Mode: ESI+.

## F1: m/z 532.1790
Masse 211.1673, Int. 100.0 "C13H23O2+"; Masse 193.1569, Int. 59.8 "C13H21O+"; Masse 135.1158, Int. 41.1 "C10H15+"; Masse 133.1004, Int. 33.2 "C10H13+";
Masse 137.0945, Int. 29.3 "C9H13O+"; Masse 514.1700, Int. 28.5 "C26H28NO10+ (H2O lost)"; Masse 175.1462, Int. 22.8 "C13H19+"; Masse 109.1012, Int. 22.0 "C8H13+";
Masse 496.1592, Int. 17.3 "C26H26NO9+ (2 H2O lost)"; Masse 532.1814, Int. 14.6 "C26H30NO11+ (precursor)"; Masse 515.1730, Int. 14.2; Masse 191.1429, Int. 13.0 "C13H19O+";
Masse 436.1389, Int. 12.6 "C24H22NO7+ (C2H8O4 lost)"; Masse 192.1460, Int. 11.4; Masse 149.1313, Int. 10.5 "C11H17+"; Masse 119.0861, Int. 10.4 "C9H11+";
Masse 412.1388, Int. 9.2 "C22H22NO7+"; Masse 478.1462, Int. 8.7 "C26H24NO8+ (3 H2O lost)"
ID: Likely formula C26H29NO11 ([M+H]+, ion C26H30NO11+). This scan alone may not settle the call. (p = 0.88). Retention 2.8 min.

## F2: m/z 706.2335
Masse 287.0542, Int. 100.0 "C15H11O6+"; Masse 706.2337, Int. 66.2 "C33H40NO16+ (precursor)"; Masse 420.1851, Int. 49.9 "C18H30NO10+"; Masse 144.1003, Int. 21.4 "C7H14NO2+";
Masse 288.0565, Int. 17.1; Masse 288.1414, Int. 17.0 "C13H22NO6+"; Masse 270.1284, Int. 12.8; Masse 421.1888, Int. 7.5;
Masse 574.1934, Int. 5.0 "C28H32NO12+"; Masse 402.1729, Int. 4.4 "C18H28NO9+"; Masse 124.0771, Int. 4.2; Masse 401.1497, Int. 3.7;
Masse 287.1237, Int. 3.6; Masse 271.1333, Int. 3.5; Masse 289.1454, Int. 3.1
ID: Likely formula C33H39NO16 ([M+H]+, ion C33H40NO16+). Class: Flavonoids. (p = 0.84). Retention 2.8 min.

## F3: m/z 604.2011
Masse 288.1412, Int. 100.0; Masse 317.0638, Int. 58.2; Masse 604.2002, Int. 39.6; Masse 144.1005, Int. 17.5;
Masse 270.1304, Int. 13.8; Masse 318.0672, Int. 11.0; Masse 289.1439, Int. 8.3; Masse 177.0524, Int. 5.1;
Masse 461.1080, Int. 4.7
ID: Candidate ion formulas, none certain: C29H34NO13+ (score 0.39, explains 100%). Retention 3.0 min.

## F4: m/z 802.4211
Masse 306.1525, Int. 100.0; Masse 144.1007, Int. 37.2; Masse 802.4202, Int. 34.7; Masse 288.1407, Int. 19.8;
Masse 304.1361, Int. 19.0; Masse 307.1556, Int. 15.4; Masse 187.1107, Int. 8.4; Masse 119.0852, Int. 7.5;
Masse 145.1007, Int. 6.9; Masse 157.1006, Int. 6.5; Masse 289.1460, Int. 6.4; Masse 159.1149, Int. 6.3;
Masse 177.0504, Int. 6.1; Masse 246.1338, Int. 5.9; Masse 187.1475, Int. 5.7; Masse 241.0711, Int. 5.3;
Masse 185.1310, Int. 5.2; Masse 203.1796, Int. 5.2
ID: Fragments with one fitting formula: 157.1006 C12H13+, 145.1007 C11H13+, 119.0852 C9H11+. Retention 3.1 min.

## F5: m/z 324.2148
Masse 324.2150, Int. 100.0 "C18H30NO4+ (precursor)"; Masse 124.1120, Int. 55.5 "C8H14N+"; Masse 125.1171, Int. 11.1; Masse 175.0738, Int. 9.7 "C11H11O2+";
Masse 96.0787, Int. 6.4; Masse 137.0589, Int. 4.1 "C8H9O2+"
ID: Best ion formula, uncertain: C18H30NO4+. (p = 0.61). Retention 3.1 min.
Possible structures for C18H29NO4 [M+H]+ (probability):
CC=C(C)C(=O)OC(C)C(C)C(=O)OC1CC2CCC(C1)N2C (in silico), p=0.13
none of these, p=0.87

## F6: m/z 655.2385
Masse 151.0381, Int. 100.0 "C8H7O3+"; Masse 175.0747, Int. 51.2 "C11H11O2+"; Masse 137.0589, Int. 49.6 "C8H9O2+"; Masse 163.0727, Int. 17.1;
Masse 325.1398, Int. 13.3 "C20H21O4+"; Masse 169.0494, Int. 13.0 "C8H9O4+"; Masse 152.0406, Int. 12.4; Masse 343.1519, Int. 9.0 "C20H23O5+";
Masse 295.0772, Int. 7.7 "C14H15O7+"; Masse 176.0778, Int. 6.1; Masse 268.0792, Int. 5.9; Masse 313.0851, Int. 5.2 "C21H13O3+";
Masse 193.0310, Int. 5.2; Masse 217.0847, Int. 5.2 "C13H13O3+"; Masse 177.0527, Int. 4.8 "C10H9O3+"; Masse 97.0273, Int. 4.5 "C5H5O2+";
Masse 138.0611, Int. 4.3; Masse 127.0380, Int. 4.1 "C6H7O3+"
ID: Best ion formula, uncertain: C34H39O13+. (p = 0.86). Retention 3.2 min.

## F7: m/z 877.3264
Masse 175.0735, Int. 100.0 "C11H11O2+"; Masse 177.0535, Int. 85.6 "C10H9O3+"; Masse 137.0588, Int. 45.6 "C8H9O2+"; Masse 163.0739, Int. 41.5 "C10H11O2+";
Masse 145.0285, Int. 22.6 "C9H5O2+"; Masse 176.0763, Int. 15.5; Masse 175.0376, Int. 13.7 "C10H7O3+"; Masse 325.1404, Int. 12.9 "C20H21O4+";
Masse 131.0483, Int. 12.8 "C9H7O+"; Masse 201.0544, Int. 11.7 "C12H9O3+"; Masse 178.0547, Int. 10.8; Masse 187.0731, Int. 9.1 "C12H11O2+";
Masse 138.0628, Int. 8.8; Masse 117.0308, Int. 8.1; Masse 217.0835, Int. 8.1 "C13H13O3+"; Masse 201.0909, Int. 7.6 "C13H13O2+";
Masse 151.0385, Int. 7.6 "C8H7O3+"; Masse 161.0575, Int. 7.5
ID: Best ion formula, uncertain: C46H53O17+. (p = 0.58). Retention 3.3 min.

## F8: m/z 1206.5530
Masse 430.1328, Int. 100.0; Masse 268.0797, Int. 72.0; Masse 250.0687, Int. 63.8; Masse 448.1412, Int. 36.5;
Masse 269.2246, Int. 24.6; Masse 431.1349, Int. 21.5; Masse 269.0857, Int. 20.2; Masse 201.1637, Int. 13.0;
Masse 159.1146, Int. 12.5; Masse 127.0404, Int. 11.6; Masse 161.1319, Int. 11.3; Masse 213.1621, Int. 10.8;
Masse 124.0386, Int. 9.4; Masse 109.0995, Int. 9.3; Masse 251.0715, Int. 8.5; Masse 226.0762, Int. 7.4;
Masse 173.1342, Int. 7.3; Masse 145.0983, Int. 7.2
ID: Fragments with one fitting formula: 161.1319 C12H17+. Retention 3.5 min.

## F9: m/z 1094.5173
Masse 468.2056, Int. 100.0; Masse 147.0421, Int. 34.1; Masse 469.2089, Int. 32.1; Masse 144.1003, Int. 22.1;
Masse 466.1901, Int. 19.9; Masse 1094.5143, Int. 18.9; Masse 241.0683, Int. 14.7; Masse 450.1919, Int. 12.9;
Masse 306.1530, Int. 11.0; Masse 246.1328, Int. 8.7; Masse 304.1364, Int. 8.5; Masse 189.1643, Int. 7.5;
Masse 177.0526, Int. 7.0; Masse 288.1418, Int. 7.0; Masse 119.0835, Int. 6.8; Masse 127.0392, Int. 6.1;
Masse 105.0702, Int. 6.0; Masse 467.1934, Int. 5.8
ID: Fragments with one fitting formula: 105.0702 C8H9+. Retention 3.7 min.

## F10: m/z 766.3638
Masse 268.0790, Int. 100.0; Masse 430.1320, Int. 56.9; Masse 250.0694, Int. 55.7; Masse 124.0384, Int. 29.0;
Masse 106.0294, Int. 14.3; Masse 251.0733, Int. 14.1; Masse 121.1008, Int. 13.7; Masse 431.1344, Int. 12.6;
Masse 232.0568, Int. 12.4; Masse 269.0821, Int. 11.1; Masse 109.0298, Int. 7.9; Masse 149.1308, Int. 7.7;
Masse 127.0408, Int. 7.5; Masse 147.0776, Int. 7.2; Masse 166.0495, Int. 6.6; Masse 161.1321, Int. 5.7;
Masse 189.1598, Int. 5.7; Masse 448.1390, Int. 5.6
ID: Fragments with one fitting formula: 161.1321 C12H17+, 121.1008 C9H13+. Retention 4.0 min.

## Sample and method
Organism: Capsicum annuum
Instrument: maXis
Material: fruit
Method: maXis QTOF, C18, positive mode
Data set: 3D Nightshade MaXis
